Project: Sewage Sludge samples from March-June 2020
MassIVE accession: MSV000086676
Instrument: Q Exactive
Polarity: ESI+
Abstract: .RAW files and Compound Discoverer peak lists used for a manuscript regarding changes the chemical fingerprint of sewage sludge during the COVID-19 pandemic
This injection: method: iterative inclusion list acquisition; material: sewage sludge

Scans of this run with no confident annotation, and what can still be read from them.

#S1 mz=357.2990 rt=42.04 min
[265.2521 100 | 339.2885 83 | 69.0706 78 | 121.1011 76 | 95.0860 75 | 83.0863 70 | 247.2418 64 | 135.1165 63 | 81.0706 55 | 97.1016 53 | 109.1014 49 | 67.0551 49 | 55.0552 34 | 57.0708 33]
The ion is C21H41O4+. Likely class: Glycerolipids. (p = 1.00).
Peaks: 55.0552: C4H7+; 57.0708: C4H9+; 67.0551: C5H7+; 69.0706: C5H9+; 81.0706: C6H9+; 83.0863: C6H11+; 95.0860: C7H11+; 97.1016: C7H13+; 109.1014: C8H13+; 121.1011: C9H13+; 135.1165: C10H15+; 247.2418: C18H31+

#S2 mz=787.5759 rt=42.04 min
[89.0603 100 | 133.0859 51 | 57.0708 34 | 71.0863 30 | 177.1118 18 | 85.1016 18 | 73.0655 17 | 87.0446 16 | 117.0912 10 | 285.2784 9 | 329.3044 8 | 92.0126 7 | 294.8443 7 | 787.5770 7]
Tentatively CCCCCCCCCCCCCCOCCOCCOCCOCCOCCOCCOCCOCCOCCOCCOCCOCCOCCO or a related isomer (C40H82O14, [M+H]+). (p = 0.52).
Ranked candidates for C40H82O14 [M+H]+: CCCCCCCCCCCCCCOCCOCCOCCOCCOCCOCCOCCOCCOCCOCCOCCOCCOCCO, p=41%; other, p=59%
Peaks: 57.0708: C4H9+; 71.0863: C5H11+; 73.0655: C4H9O+; 85.1016: C6H13+; 87.0446: C4H7O2+; 89.0603: C4H9O2+; 117.0912: C6H13O2+; 133.0859: C6H13O3+; 177.1118: C8H17O4+; 787.5770: precursor

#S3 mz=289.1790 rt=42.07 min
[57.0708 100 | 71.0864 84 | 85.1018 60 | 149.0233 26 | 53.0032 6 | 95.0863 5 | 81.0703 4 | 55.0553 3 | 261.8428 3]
Tentative composition C18H25O3+. This scan alone may not settle the call. (p = 0.77).
Peaks: 53.0032: C3HO+; 57.0708: C4H9+; 71.0864: C5H11+; 81.0703: C6H9+; 85.1018: C6H13+; 95.0863: C7H11+; 149.0233: C8H5O3+

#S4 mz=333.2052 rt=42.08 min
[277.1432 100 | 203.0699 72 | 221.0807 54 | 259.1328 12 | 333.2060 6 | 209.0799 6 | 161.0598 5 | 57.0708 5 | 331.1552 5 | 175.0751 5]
[M+H]+ of C20H28O4; best candidate, uncertain: 4-Deoxycohumulone, CC(C)=CCc1c(O)c(CC=C(C)C)c(O)c(C(=O)C(C)C)c1O. (p = 0.51).
Ranked candidates for C20H28O4 [M+H]+: 4-Deoxycohumulone, CC(C)=CCc1c(O)c(CC=C(C)C)c(O)c(C(=O)C(C)C)c1O, p=51%; other, p=49%
Peaks: 57.0708: C4H9+; 161.0598: C10H9O2+; 175.0751: C11H11O2+; 203.0699: C12H11O3+; 221.0807: C12H13O4+; 259.1328: C16H19O3+ (C4H10O lost); 277.1432: C16H21O4+ (C4H8 lost); 333.2060: precursor

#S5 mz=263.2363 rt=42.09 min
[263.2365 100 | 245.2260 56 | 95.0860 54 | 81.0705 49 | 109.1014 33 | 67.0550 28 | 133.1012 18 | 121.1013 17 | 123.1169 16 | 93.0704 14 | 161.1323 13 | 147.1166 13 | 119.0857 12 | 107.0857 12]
The ion is C18H31O+. Likely class: Fatty Acyls. (p = 1.00).
Peaks: 67.0550: C5H7+; 81.0705: C6H9+; 93.0704: C7H9+; 95.0860: C7H11+; 107.0857: C8H11+; 109.1014: C8H13+; 119.0857: C9H11+; 121.1013: C9H13+; 123.1169: C9H15+; 133.1012: C10H13+; 147.1166: C11H15+; 161.1323: C12H17+; 245.2260: C18H29+ (H2O lost); 263.2365: precursor

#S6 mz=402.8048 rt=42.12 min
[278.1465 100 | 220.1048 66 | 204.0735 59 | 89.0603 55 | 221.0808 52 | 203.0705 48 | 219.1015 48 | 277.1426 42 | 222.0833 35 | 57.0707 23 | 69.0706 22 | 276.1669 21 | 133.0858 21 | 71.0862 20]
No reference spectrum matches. Formula: undetermined. Small ions: 89.0603 C4H9O2+, 71.0862 C5H11+. Commonly read as 89.0603 (polyethylene glycol unit), though other structures fit.

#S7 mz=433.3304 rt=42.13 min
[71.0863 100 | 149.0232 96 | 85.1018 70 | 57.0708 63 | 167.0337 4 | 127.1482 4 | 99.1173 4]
Likely formula C27H44O4 ([M+H]+, ion C27H45O4+). Likely class: Benzene and substituted derivatives. (p = 0.92).
Ranked candidates for C27H44O4 [M+H]+: CC(C)CCCCCCCOC(=O)c1ccccc1C(=O)OCCCCCCC(C)C, p=14%; 2-O-decyl 1-O-nonyl benzene-1,2-dicarboxylate, CCCCCCCCCCOC(=O)c1ccccc1C(=O)OCCCCCCCCC, p=9%; other, p=77%
Peaks: 57.0708: C4H9+; 71.0863: C5H11+; 85.1018: C6H13+; 149.0232: C8H5O3+

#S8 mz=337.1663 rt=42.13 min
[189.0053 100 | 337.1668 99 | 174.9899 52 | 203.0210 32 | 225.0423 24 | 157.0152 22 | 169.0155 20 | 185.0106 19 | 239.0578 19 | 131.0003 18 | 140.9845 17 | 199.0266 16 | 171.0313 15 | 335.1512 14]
Reads as metal adduct ion. (p = 0.88)

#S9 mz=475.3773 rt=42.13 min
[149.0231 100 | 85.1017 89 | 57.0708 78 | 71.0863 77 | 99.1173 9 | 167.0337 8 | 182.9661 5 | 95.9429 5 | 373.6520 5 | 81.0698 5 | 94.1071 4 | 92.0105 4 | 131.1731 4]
Likely formula C30H50O4 ([M+H]+, ion C30H51O4+). (p = 0.88).
Ranked candidates for C30H50O4 [M+H]+: bis(9-methyldecyl) benzene-1,2-dicarboxylate, CC(C)CCCCCCCCOC(=O)c1ccccc1C(=O)OCCCCCCCCC(C)C, p=15%; Diundecyl phthalate, CCCCCCCCCCCOC(=O)c1ccccc1C(=O)OCCCCCCCCCCC, p=7%; bis(3,7,7-trimethyloctyl) benzene-1,2-dicarboxylate, CC(CCCC(C)(C)C)CCOC(=O)c1ccccc1C(=O)OCCC(C)CCCC(C)(C)C, p=5%; other, p=73%
Peaks: 57.0708: C4H9+; 71.0863: C5H11+; 81.0698: C6H9+; 85.1017: C6H13+; 99.1173: C7H15+; 149.0231: C8H5O3+; 167.0337: C8H7O4+

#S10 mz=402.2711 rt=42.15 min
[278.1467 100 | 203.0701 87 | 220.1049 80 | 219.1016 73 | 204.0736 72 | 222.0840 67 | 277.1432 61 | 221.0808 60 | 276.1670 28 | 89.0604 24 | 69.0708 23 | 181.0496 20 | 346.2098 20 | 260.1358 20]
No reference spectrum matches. Formula: undetermined. Precursor loses C4H8 to 346.2098.

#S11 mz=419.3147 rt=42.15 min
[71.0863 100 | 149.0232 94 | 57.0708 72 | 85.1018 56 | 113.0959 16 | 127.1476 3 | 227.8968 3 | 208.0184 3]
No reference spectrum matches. Formula: undetermined. Small ions: 113.0959 C7H13O+, 85.1018 C6H13+.

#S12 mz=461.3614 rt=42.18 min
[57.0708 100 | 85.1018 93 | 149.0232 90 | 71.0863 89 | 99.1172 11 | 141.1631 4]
Tentatively CC(C)CCCCCCCCOC(=O)c1ccccc1C(=O)OCCCCCCCC(C)C or a related isomer (C29H48O4, [M+H]+). Likely class: Benzene and substituted derivatives. (p = 0.51).
Ranked candidates for C29H48O4 [M+H]+: CC(C)CCCCCCCCOC(=O)c1ccccc1C(=O)OCCCCCCCC(C)C, p=16%; 1-O-decyl 2-O-undecyl benzene-1,2-dicarboxylate, CCCCCCCCCCCOC(=O)c1ccccc1C(=O)OCCCCCCCCCC, p=8%; CC(C)CCCCCCCCCCOC(=O)c1ccccc1C(=O)OCCCCCC(C)C, p=5%; 1-O-decyl 2-O-(9-methyldecyl) benzene-1,2-dicarboxylate, CCCCCCCCCCOC(=O)c1ccccc1C(=O)OCCCCCCCCC(C)C, p=4%; 2-O-(8-methylnonyl) 1-O-undecyl benzene-1,2-dicarboxylate, CCCCCCCCCCCOC(=O)c1ccccc1C(=O)OCCCCCCCC(C)C, p=3%; other, p=64%
Peaks: 57.0708: C4H9+; 71.0863: C5H11+; 85.1018: C6H13+; 99.1172: C7H15+; 149.0232: C8H5O3+

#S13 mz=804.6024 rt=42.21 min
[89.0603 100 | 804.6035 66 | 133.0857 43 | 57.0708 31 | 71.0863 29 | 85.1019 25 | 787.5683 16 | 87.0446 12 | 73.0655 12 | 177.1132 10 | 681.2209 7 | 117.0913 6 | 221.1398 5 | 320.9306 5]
Tentatively CCCCCCCCCCCCCCOCCOCCOCCOCCOCCOCCOCCOCCOCCOCCOCCOCCOCCO or a related isomer (C40H82O14, [M+NH4]+). Likely class: Organooxygen compounds. (p = 0.50).
Ranked candidates for C40H82O14 [M+NH4]+: CCCCCCCCCCCCCCOCCOCCOCCOCCOCCOCCOCCOCCOCCOCCOCCOCCOCCO, p=50%; other, p=50%
Peaks: 57.0708: C4H9+; 71.0863: C5H11+; 73.0655: C4H9O+; 85.1019: C6H13+; 87.0446: C4H7O2+; 89.0603: C4H9O2+; 117.0913: C6H13O2+; 133.0857: C6H13O3+; 177.1132: C8H17O4+; 221.1398: C10H21O5+; 804.6035: precursor

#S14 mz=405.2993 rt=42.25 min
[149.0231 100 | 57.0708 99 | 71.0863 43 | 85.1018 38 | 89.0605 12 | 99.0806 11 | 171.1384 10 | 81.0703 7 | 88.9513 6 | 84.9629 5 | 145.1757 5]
Likely formula C25H40O4 ([M+H]+, ion C25H41O4+). Likely class: Benzene and substituted derivatives. (p = 0.96).
Ranked candidates for C25H40O4 [M+H]+: 1-O-heptyl 2-O-(8-methylnonyl) benzene-1,2-dicarboxylate, CCCCCCCOC(=O)c1ccccc1C(=O)OCCCCCCCC(C)C, p=20%; CC(C)CCCCCCCOC(=O)c1ccccc1C(=O)OCCCCC(C)C (in silico), p=10%; CC(C)CCCCCCOC(=O)c1ccccc1C(=O)OCCCCCC(C)C, p=5%; CCCCCCCCCCOC(=O)c1ccccc1C(=O)OC(C(C)C)C(C)C, p=4%; other, p=61%
Peaks: 57.0708: C4H9+; 71.0863: C5H11+; 81.0703: C6H9+; 85.1018: C6H13+; 99.0806: C6H11O+; 149.0231: C8H5O3+; 171.1384: C10H19O2+

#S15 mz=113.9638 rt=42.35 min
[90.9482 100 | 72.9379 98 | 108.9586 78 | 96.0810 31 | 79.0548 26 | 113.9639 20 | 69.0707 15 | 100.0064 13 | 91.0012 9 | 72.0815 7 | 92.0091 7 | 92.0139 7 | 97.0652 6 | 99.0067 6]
Reads as iron adduct ion (FeC2H4NO+). (p = 0.97)

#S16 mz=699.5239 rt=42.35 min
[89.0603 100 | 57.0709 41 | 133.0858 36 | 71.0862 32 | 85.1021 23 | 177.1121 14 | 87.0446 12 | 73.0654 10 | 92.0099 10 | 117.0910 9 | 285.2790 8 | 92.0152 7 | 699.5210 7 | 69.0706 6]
Tentatively CCCCCCCCCCCCCCOCCOCCOCCOCCOCCOCCOCCOCCOCCOCCOCCO or a related isomer (C36H74O12, [M+H]+). Likely class: Organooxygen compounds. (p = 0.53).
Ranked candidates for C36H74O12 [M+H]+: CCCCCCCCCCCCCCOCCOCCOCCOCCOCCOCCOCCOCCOCCOCCOCCO, p=53%; CCCCCCCCCCCCOCCCCOCCOCCOCCOCCOCCOCCOCCOCCOCCOCCO, p=4%; other, p=43%
Peaks: 57.0709: C4H9+; 69.0706: C5H9+; 71.0862: C5H11+; 73.0654: C4H9O+; 85.1021: C6H13+; 87.0446: C4H7O2+; 89.0603: C4H9O2+; 117.0910: C6H13O2+; 133.0858: C6H13O3+; 177.1121: C8H17O4+; 285.2790: C18H37O2+; 699.5210: precursor

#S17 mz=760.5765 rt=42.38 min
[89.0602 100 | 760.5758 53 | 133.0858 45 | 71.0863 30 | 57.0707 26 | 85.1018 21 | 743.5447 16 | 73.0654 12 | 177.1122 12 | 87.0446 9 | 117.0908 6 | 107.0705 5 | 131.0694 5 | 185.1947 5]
Tentatively CCCCCCCCCCCCCCOCCOCCOCCOCCOCCOCCOCCOCCOCCOCCOCCOCCO or a related isomer (C38H78O13, [M+NH4]+). Likely class: Organooxygen compounds. (p = 0.52).
Ranked candidates for C38H78O13 [M+NH4]+: CCCCCCCCCCCCCCOCCOCCOCCOCCOCCOCCOCCOCCOCCOCCOCCOCCO, p=52%; other, p=48%
Peaks: 57.0707: C4H9+; 71.0863: C5H11+; 73.0654: C4H9O+; 85.1018: C6H13+; 87.0446: C4H7O2+; 89.0602: C4H9O2+; 107.0705: C4H11O3+; 117.0908: C6H13O2+; 133.0858: C6H13O3+; 177.1122: C8H17O4+; 760.5758: precursor

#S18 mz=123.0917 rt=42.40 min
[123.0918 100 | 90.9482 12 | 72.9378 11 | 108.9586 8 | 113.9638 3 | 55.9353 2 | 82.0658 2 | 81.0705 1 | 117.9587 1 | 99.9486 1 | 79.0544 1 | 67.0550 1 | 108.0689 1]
Tentative composition C7H11N2+. The call may need more than this one scan.

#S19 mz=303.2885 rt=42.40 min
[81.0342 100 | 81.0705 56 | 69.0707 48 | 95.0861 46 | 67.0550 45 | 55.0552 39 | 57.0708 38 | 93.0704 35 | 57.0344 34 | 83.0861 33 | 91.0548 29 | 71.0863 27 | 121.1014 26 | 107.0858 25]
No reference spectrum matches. Formula: undetermined. Small ions: 95.0861 C7H11+, 93.0704 C7H9+, 91.0548 C7H7+, 83.0861 C6H11+, 81.0705 C6H9+. Commonly read as 91.0548 (benzyl or tropylium), though other structures fit.

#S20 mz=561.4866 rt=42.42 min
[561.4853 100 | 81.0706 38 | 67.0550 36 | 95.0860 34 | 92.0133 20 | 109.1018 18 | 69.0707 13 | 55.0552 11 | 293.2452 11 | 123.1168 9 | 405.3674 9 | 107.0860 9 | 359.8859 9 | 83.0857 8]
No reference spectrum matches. Formula: undetermined. Small ions: 123.1168 C9H15+, 109.1018 C8H13+, 107.0860 C8H11+, 95.0860 C7H11+, 83.0857 C6H11+.

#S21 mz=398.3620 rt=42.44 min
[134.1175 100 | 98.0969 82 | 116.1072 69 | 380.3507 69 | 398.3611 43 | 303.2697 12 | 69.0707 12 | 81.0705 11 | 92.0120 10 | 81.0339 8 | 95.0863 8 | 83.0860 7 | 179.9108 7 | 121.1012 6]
A weak lead: FA 18:1 amide of diisopropanolamine, C24H47NO3, [M+H]+. (p = 0.65).
Peaks: 69.0707: C5H9+; 81.0339: C5H5O+; 81.0705: C6H9+; 83.0860: C6H11+; 95.0863: C7H11+; 98.0969: C6H12N+; 116.1072: C6H14NO+; 121.1012: C9H13+; 134.1175: C6H16NO2+; 303.2697: C21H35O+ (C3H13NO2 lost); 398.3611: precursor

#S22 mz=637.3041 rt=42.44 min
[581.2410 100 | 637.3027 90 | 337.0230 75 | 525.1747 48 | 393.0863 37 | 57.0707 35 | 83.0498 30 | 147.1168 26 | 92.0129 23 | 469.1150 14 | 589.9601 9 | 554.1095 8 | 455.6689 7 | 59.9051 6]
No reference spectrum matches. Formula: undetermined. Small ions: 147.1168 C11H15+, 83.0498 C5H7O+.

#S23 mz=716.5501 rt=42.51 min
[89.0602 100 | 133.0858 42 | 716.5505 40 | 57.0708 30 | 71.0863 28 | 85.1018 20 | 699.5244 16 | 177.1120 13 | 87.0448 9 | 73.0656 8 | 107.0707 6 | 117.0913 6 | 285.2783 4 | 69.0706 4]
Tentatively CCCCCCCCCCCCCCOCCOCCOCCOCCOCCOCCOCCOCCOCCOCCOCCO or a related isomer (C36H74O12, [M+NH4]+). Likely class: Organooxygen compounds. (p = 0.56).
Ranked candidates for C36H74O12 [M+NH4]+: CCCCCCCCCCCCCCOCCOCCOCCOCCOCCOCCOCCOCCOCCOCCOCCO, p=56%; other, p=44%
Peaks: 57.0708: C4H9+; 69.0706: C5H9+; 71.0863: C5H11+; 73.0656: C4H9O+; 85.1018: C6H13+; 87.0448: C4H7O2+; 89.0602: C4H9O2+; 107.0707: C4H11O3+; 117.0913: C6H13O2+; 133.0858: C6H13O3+; 177.1120: C8H17O4+; 716.5505: precursor

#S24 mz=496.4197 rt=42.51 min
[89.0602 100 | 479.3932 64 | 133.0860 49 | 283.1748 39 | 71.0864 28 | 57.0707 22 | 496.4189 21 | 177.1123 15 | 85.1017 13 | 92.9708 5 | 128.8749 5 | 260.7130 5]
Tentatively 3,6,9,12,15,18-Hexaoxadotriacontan-1-ol, CCCCCCCCCCCCCCOCCOCCOCCOCCOCCOCCO or a related isomer (C26H54O7, [M+NH4]+). Likely class: Organooxygen compounds. (p = 0.58).
Ranked candidates for C26H54O7 [M+NH4]+: 3,6,9,12,15,18-Hexaoxadotriacontan-1-ol, CCCCCCCCCCCCCCOCCOCCOCCOCCOCCOCCO, p=58%; other, p=42%
Peaks: 57.0707: C4H9+; 71.0864: C5H11+; 85.1017: C6H13+; 496.4189: precursor

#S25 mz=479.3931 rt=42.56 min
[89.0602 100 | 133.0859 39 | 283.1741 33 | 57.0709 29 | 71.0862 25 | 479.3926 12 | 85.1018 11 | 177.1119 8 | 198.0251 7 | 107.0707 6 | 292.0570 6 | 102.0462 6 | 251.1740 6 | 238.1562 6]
Tentatively 3,6,9,12,15,18-Hexaoxadotriacontan-1-ol, CCCCCCCCCCCCCCOCCOCCOCCOCCOCCOCCO or a related isomer (C26H54O7, [M+H]+). Likely class: Organooxygen compounds. (p = 0.64).
Ranked candidates for C26H54O7 [M+H]+: 3,6,9,12,15,18-Hexaoxadotriacontan-1-ol, CCCCCCCCCCCCCCOCCOCCOCCOCCOCCOCCO, p=64%; other, p=36%
Peaks: 57.0709: C4H9+; 71.0862: C5H11+; 85.1018: C6H13+; 107.0707: C4H11O3+; 479.3926: precursor

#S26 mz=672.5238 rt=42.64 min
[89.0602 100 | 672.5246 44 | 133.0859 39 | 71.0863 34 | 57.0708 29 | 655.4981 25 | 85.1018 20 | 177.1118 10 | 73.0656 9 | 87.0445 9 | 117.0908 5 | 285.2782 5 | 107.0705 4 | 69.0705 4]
Tentatively CCCCCCCCCCCCCCOCCOCCOCCOCCOCCOCCOCCOCCOCCOCCO or a related isomer (C34H70O11, [M+NH4]+). (p = 0.59).
Ranked candidates for C34H70O11 [M+NH4]+: CCCCCCCCCCCCCCOCCOCCOCCOCCOCCOCCOCCOCCOCCOCCO, p=59%; other, p=41%
Peaks: 57.0708: C4H9+; 69.0705: C5H9+; 71.0863: C5H11+; 73.0656: C4H9O+; 85.1018: C6H13+; 87.0445: C4H7O2+; 89.0602: C4H9O2+; 107.0705: C4H11O3+; 117.0908: C6H13O2+; 133.0859: C6H13O3+; 177.1118: C8H17O4+; 672.5246: precursor

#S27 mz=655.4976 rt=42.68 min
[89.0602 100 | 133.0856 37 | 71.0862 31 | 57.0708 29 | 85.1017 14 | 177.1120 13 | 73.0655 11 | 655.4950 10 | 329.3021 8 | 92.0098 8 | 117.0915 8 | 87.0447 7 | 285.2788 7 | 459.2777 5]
Tentatively CCCCCCCCCCCCCCOCCOCCOCCOCCOCCOCCOCCOCCOCCOCCO or a related isomer (C34H70O11, [M+H]+). Likely class: Organooxygen compounds. (p = 0.67).
Ranked candidates for C34H70O11 [M+H]+: CCCCCCCCCCCCCCOCCOCCOCCOCCOCCOCCOCCOCCOCCOCCO, p=67%; other, p=33%
Peaks: 57.0708: C4H9+; 71.0862: C5H11+; 73.0655: C4H9O+; 85.1017: C6H13+; 87.0447: C4H7O2+; 89.0602: C4H9O2+; 117.0915: C6H13O2+; 133.0856: C6H13O3+; 177.1120: C8H17O4+; 285.2788: C18H37O2+; 655.4950: precursor

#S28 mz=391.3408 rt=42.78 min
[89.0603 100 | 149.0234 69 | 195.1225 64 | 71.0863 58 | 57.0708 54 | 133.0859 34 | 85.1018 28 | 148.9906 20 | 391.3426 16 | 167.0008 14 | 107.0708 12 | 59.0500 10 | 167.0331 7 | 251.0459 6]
Tentatively 2-[2-[2-(2-tetradecoxyethoxy)ethoxy]ethoxy]ethanol, CCCCCCCCCCCCCCOCCOCCOCCOCCO or a related isomer (C22H46O5, [M+H]+). Likely class: Organooxygen compounds. (p = 0.62).
Ranked candidates for C22H46O5 [M+H]+: 2-[2-[2-(2-tetradecoxyethoxy)ethoxy]ethoxy]ethanol, CCCCCCCCCCCCCCOCCOCCOCCOCCO, p=62%; other, p=38%
Peaks: 57.0708: C4H9+; 59.0500: C3H7O+; 71.0863: C5H11+; 85.1018: C6H13+; 107.0708: C4H11O3+; 195.1225: C8H19O5+; 391.3426: precursor

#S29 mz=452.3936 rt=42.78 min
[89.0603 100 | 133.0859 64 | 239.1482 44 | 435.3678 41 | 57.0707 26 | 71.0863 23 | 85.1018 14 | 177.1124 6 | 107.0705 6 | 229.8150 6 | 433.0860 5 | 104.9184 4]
Tentatively CCCCCCCCCCCCCCOCCOCCOCCOCCOCCO or a related isomer (C24H50O6, [M+NH4]+). Likely class: Organooxygen compounds. (p = 0.54).
Ranked candidates for C24H50O6 [M+NH4]+: CCCCCCCCCCCCCCOCCOCCOCCOCCOCCO, p=54%; other, p=46%
Peaks: 57.0707: C4H9+; 71.0863: C5H11+; 85.1018: C6H13+; 107.0705: C4H11O3+
